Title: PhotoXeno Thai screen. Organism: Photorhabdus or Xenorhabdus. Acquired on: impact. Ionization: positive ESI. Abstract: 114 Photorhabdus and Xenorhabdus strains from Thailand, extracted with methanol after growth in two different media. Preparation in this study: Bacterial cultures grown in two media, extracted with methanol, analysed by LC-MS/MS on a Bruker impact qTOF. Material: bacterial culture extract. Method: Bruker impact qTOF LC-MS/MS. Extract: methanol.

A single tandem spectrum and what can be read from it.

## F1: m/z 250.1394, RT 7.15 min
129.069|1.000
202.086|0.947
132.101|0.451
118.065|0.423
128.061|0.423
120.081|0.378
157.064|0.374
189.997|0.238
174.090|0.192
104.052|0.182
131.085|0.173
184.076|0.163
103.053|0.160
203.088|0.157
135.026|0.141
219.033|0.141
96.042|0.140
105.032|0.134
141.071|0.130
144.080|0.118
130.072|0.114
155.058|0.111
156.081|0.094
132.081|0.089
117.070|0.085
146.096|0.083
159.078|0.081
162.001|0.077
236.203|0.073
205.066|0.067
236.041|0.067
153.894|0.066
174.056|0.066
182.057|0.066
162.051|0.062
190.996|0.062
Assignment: Candidate ion formulas, none certain: C14H20NO3+ 0.18.
